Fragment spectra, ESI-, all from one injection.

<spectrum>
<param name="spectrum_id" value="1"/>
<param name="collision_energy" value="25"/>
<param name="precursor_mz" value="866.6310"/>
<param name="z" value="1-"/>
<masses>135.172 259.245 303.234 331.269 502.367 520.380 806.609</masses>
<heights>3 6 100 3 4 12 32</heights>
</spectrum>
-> Tentatively the lipid PC O-40:5 (C48H88NO7P, [M+HCOO]-). (p = 0.58). It comes off at 734 s.
Annotated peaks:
- m/z 259.245 C19H31-
- m/z 303.234 C20H31O2-
- m/z 520.380 C27H55NO6P-
- m/z 806.609 C47H85NO7P- loss of C2H4O2

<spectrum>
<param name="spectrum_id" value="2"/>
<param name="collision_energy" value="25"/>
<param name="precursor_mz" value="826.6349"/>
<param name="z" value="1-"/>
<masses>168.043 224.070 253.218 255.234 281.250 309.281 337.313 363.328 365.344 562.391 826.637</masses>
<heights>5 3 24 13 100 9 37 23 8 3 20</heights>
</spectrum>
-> Ion formula probably C47H89NO8P-. Class: Glycerophospholipids. (p = 0.85). It comes off at 766 s.
Annotated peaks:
- m/z 168.043 C4H11NO4P-
- m/z 253.218 C16H29O2-
- m/z 255.234 C16H31O2-
- m/z 281.250 C18H33O2-
- m/z 309.281 C20H37O2-
- m/z 337.313 C22H41O2-
- m/z 363.328 C24H43O2-
- m/z 365.344 C24H45O2-
- m/z 826.637 C47H89NO8P- (precursor)

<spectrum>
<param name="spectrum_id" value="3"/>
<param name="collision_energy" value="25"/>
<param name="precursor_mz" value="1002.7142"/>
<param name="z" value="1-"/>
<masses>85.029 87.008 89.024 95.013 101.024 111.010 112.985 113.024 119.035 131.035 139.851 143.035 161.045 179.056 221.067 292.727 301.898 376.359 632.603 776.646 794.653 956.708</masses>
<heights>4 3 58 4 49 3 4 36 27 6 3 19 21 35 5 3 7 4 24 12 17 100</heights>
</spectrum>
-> Composition C54H100NO15-; not identified further. It comes off at 728 s.

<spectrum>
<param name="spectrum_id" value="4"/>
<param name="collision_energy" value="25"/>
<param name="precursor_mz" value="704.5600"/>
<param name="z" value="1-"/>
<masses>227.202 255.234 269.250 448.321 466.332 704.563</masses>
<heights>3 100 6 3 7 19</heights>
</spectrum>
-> Ion C39H79NO7P-, likely [M-H]- of C39H80NO7P; structure open. Class: Glycerophospholipids. (p = 0.98). It comes off at 668 s.
Annotated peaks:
- m/z 255.234 C16H31O2-
- m/z 269.250 C17H33O2-
- m/z 466.332 C23H49NO6P-
- m/z 704.563 C39H79NO7P- (precursor)

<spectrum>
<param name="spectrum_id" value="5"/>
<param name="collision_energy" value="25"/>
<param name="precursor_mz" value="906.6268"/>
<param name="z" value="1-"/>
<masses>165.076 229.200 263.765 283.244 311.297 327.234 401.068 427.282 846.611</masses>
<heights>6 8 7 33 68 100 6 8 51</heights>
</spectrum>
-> Tentatively the lipid PC 42:6 (C50H88NO8P, [M+HCOO]-). (p = 0.66). It comes off at 687 s.
Annotated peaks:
- m/z 165.076 C6H13O5-
- m/z 283.244 C21H31-
- m/z 311.297 C20H39O2-
- m/z 327.234 C22H31O2-

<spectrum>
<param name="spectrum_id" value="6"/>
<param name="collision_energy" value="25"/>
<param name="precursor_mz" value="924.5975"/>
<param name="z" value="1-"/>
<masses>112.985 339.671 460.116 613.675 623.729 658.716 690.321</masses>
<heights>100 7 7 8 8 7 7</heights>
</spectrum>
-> Ion formula probably C48H88NNaO12P-. Another ion of the same compound would help confirm this. It comes off at 650 s.

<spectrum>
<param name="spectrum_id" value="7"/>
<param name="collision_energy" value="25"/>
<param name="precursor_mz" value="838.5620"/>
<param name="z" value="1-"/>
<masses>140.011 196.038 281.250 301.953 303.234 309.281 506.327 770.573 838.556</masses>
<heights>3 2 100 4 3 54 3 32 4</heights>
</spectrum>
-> Ion formula probably C44H82NNaO10P-. Another ion of the same compound would help confirm this. (p = 0.50). It comes off at 720 s.
Annotated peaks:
- m/z 281.250 C18H33O2-
- m/z 309.281 C20H37O2-
- m/z 770.573 C43H81NO8P- loss of CHNaO2
- m/z 838.556 C44H82NNaO10P- (precursor)

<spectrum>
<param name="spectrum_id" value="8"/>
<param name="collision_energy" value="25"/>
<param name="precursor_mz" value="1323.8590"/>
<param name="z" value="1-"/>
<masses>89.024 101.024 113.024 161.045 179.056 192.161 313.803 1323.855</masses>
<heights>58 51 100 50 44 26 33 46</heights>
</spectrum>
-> Ion formula probably C67H123N2O23-. Another ion of the same compound would help confirm this. (p = 0.62). It comes off at 763 s.
Annotated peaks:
- m/z 101.024 C4H5O3-
- m/z 113.024 C5H5O3-
- m/z 179.056 C6H11O6-
- m/z 192.161 C9H22NO3-
- m/z 1323.855 C67H123N2O23- (precursor)

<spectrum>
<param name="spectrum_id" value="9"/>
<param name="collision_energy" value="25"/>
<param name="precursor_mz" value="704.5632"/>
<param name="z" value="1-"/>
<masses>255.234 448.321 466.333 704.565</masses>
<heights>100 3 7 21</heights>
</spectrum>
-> Ion C39H79NO7P-, likely [M-H]- of C39H80NO7P; structure open. Class: Glycerophospholipids. (p = 0.98). It comes off at 763 s.
Annotated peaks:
- m/z 255.234 C16H31O2-
- m/z 466.333 C23H49NO6P-
- m/z 704.565 C39H79NO7P- (precursor)

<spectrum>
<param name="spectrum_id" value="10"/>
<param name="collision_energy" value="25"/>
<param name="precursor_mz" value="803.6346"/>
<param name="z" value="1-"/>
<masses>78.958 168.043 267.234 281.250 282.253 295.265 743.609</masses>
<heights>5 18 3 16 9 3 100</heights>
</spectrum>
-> Tentatively the lipid SM 38:1;O2 (C43H87N2O6P, [M+HCOO]-). (p = 0.56). It comes off at 701 s.
Annotated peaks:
- m/z 168.043 C4H11NO4P-
- m/z 281.250 C18H33O2-
- m/z 743.609 C42H84N2O6P- loss of C2H4O2

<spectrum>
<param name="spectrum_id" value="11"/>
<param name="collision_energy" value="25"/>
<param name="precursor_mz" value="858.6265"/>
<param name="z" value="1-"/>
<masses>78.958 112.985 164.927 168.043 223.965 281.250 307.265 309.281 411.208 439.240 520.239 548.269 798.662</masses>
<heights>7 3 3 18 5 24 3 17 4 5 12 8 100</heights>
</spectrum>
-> Composition C47H89NO10P-; not identified further. A better scan would help confirm this. Much of the strong signal is not assigned to this ion. The spectrum may be mixed. It comes off at 752 s.

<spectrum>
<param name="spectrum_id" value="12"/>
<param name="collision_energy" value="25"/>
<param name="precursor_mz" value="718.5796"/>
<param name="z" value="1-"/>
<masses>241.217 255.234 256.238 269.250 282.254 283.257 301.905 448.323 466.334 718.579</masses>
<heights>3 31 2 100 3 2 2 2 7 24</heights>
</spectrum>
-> Tentatively the lipid PE O-35:0 (C40H82NO7P, [M-H]-). (p = 0.69). It comes off at 691 s.
Annotated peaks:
- m/z 255.234 C16H31O2-
- m/z 269.250 C17H33O2-
- m/z 718.579 C40H81NO7P- (precursor)

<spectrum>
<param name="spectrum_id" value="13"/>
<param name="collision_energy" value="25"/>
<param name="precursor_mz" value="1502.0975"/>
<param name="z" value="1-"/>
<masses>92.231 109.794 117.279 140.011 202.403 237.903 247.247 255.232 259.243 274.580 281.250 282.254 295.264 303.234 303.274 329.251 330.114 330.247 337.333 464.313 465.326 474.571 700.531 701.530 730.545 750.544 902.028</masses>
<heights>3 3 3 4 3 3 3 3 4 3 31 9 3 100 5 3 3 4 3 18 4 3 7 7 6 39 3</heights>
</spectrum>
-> Ion formula probably C86H155N2O14P2-. Another ion of the same compound would help confirm this. (p = 0.50). It comes off at 693 s.
Annotated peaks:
- m/z 281.250 C18H33O2-
- m/z 303.234 C20H31O2-

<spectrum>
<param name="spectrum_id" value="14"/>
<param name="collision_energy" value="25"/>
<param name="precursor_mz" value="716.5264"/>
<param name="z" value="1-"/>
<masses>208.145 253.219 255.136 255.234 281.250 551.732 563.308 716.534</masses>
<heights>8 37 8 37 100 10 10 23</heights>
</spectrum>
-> Tentatively the lipid PE 34:1 (C39H76NO8P, [M-H]-). (p = 0.52). It comes off at 762 s.
Annotated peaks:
- m/z 253.219 C16H29O2-
- m/z 255.234 C16H31O2-
- m/z 281.250 C18H33O2-
- m/z 716.534 C39H75NO8P- (precursor)

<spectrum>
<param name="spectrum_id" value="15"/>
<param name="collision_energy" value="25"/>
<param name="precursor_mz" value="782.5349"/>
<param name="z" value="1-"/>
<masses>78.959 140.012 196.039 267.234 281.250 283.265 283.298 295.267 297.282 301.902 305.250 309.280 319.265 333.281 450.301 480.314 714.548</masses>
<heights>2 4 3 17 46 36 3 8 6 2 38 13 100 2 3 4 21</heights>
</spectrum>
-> Ion formula probably C41H78NNaO9P-. The spectrum may be mixed. It comes off at 727 s.
Annotated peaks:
- m/z 267.234 C17H31O2-
- m/z 281.250 C18H33O2-
- m/z 283.265 C18H35O2-
- m/z 305.250 C20H33O2-
- m/z 309.280 C20H37O2-
- m/z 319.265 C21H35O2-
- m/z 714.548 C40H77NO7P- loss of CHNaO2

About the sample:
Organism or sample type: Homo sapiens
Instrument: ABI Sciex 6600 TripleTOF
Preparation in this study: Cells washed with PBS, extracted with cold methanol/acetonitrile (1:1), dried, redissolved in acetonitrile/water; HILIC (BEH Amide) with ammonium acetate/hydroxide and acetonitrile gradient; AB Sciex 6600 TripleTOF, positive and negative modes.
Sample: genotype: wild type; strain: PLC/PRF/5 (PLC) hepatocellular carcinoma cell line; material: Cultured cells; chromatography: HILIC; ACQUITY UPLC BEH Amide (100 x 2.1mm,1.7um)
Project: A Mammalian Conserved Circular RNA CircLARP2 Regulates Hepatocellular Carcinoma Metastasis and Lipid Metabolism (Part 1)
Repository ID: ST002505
